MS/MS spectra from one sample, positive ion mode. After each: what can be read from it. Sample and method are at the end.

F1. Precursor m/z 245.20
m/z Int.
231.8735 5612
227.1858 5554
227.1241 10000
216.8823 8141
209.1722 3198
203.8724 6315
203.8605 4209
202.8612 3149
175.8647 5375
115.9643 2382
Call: Likely inorganic or metal-containing ion. This scan alone may not settle the call. (p = 0.78). RT 1069 s.

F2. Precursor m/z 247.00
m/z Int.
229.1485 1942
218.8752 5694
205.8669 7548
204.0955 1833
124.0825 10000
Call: Likely inorganic or metal-containing ion. This scan alone may not settle the call. (p = 0.78). RT 1069 s.

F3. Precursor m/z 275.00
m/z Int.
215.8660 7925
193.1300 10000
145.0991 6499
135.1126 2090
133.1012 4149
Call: Likely inorganic or metal-containing ion. This scan alone may not settle the call. (p = 0.78). RT 1069 s.

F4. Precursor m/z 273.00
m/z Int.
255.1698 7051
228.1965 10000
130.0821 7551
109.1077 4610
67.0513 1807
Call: Likely inorganic or metal-containing ion. This scan alone may not settle the call. (p = 0.78). RT 1070 s.

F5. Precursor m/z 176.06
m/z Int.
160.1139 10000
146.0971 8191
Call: Likely inorganic or metal-containing ion. This scan alone may not settle the call. (p = 0.78). RT 1070 s.

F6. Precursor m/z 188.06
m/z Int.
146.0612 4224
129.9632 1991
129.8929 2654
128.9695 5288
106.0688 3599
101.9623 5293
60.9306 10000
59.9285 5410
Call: Likely inorganic or metal-containing ion. This scan alone may not settle the call. (p = 0.78). RT 1070 s.

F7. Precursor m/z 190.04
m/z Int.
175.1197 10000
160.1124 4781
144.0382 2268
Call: Likely inorganic or metal-containing ion. This scan alone may not settle the call. (p = 0.78). RT 1070 s.

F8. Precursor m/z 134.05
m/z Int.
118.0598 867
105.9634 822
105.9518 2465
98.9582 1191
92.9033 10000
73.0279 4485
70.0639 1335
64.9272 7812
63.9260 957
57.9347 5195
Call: Likely inorganic or metal-containing ion. (p = 0.80). RT 1070 s.

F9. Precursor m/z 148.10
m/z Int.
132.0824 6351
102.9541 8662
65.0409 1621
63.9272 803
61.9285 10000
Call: Likely inorganic or metal-containing ion. This scan alone may not settle the call. (p = 0.78). RT 1070 s.

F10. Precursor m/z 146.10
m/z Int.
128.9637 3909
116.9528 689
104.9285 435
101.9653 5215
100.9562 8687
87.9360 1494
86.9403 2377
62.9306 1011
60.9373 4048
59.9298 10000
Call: Likely inorganic or metal-containing ion. (p = 0.80). RT 1071 s.

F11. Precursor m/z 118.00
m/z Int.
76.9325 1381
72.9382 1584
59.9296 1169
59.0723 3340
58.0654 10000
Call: Likely inorganic or metal-containing ion. This scan alone may not settle the call. (p = 0.78). RT 1071 s.

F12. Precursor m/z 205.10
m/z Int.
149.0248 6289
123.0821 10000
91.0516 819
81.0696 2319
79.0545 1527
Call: By mass alone: 81.0696 C6H9+, 79.0545 C6H7+. RT 1071 s.

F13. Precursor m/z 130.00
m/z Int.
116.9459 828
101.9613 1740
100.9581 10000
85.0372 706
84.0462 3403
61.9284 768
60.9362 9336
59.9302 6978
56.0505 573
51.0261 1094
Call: Likely inorganic or metal-containing ion. (p = 0.80). RT 1071 s.

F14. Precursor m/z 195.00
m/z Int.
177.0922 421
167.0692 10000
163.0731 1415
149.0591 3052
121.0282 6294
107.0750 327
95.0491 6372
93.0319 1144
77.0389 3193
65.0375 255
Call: By mass alone: 121.0282 C7H5O2+. RT 1072 s.

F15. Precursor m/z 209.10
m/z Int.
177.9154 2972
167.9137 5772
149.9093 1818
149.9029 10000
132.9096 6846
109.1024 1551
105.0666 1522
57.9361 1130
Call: Likely inorganic or metal-containing ion. This scan alone may not settle the call. (p = 0.78). RT 1072 s.

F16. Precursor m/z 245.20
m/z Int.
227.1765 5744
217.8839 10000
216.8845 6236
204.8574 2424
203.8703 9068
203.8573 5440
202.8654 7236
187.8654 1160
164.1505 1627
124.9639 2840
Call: Likely inorganic or metal-containing ion. This scan alone may not settle the call. (p = 0.78). RT 1072 s.

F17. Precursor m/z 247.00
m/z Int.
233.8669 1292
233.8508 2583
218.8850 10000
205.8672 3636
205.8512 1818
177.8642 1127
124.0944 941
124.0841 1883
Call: Likely inorganic or metal-containing ion. This scan alone may not settle the call. (p = 0.78). RT 1072 s.

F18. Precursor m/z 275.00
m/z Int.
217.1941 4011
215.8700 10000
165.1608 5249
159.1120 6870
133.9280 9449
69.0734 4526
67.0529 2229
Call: Likely inorganic or metal-containing ion. This scan alone may not settle the call. (p = 0.78). RT 1072 s.

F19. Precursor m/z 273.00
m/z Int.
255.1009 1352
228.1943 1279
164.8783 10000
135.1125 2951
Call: Likely inorganic or metal-containing ion. This scan alone may not settle the call. (p = 0.78). RT 1072 s.

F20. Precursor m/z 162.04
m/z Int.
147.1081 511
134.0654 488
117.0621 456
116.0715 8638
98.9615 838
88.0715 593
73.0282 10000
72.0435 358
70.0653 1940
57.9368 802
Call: By mass alone: 73.0282 C3H5O2+. RT 1072 s.

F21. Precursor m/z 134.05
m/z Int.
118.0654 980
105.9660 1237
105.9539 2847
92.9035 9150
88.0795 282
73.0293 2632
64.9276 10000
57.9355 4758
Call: Likely inorganic or metal-containing ion. (p = 0.80) The spectrum may be mixed. RT 1073 s.

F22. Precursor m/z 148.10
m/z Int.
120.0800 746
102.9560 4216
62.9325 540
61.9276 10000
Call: Likely inorganic or metal-containing ion. This scan alone may not settle the call. (p = 0.78). RT 1073 s.

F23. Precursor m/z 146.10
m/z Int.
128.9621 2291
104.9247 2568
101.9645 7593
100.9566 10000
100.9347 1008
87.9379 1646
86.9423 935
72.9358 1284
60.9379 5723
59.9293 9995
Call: Likely inorganic or metal-containing ion. (p = 0.80). RT 1073 s.

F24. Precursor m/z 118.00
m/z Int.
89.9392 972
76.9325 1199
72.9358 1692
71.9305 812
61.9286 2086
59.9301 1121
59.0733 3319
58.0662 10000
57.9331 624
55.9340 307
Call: Likely inorganic or metal-containing ion. This scan alone may not settle the call. (p = 0.78). RT 1074 s.

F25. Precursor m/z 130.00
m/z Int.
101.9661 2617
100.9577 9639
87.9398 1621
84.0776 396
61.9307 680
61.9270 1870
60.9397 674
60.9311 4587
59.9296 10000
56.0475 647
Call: Likely inorganic or metal-containing ion. (p = 0.80). RT 1074 s.

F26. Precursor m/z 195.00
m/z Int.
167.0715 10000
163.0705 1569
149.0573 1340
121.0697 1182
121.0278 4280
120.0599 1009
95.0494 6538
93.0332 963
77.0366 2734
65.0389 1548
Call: No annotation. RT 1074 s.

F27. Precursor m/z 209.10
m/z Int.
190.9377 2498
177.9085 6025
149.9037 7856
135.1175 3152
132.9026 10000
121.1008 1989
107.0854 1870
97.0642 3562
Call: Likely inorganic or metal-containing ion. (p = 0.80). RT 1074 s.

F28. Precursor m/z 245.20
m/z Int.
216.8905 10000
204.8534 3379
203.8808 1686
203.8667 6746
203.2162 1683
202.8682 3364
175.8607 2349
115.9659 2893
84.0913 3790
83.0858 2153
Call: Likely inorganic or metal-containing ion. This scan alone may not settle the call. (p = 0.78). RT 1074 s.

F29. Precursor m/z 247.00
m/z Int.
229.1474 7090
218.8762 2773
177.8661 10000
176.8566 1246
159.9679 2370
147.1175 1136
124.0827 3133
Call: Likely inorganic or metal-containing ion. This scan alone may not settle the call. (p = 0.78). RT 1075 s.

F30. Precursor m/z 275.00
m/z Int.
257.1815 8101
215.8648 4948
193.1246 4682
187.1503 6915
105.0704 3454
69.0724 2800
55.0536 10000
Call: Likely inorganic or metal-containing ion. This scan alone may not settle the call. (p = 0.78). RT 1075 s.

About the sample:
Source: Mus musculus
MS platform: ABI Sciex 5600 TripleTOF
Study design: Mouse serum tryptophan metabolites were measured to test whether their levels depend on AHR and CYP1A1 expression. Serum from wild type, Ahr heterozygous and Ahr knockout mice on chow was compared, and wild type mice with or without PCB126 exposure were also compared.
Treatment: none (chow diet)
Material: serum
Genotype: Ahr knockout (Ahr-/-)
Sample: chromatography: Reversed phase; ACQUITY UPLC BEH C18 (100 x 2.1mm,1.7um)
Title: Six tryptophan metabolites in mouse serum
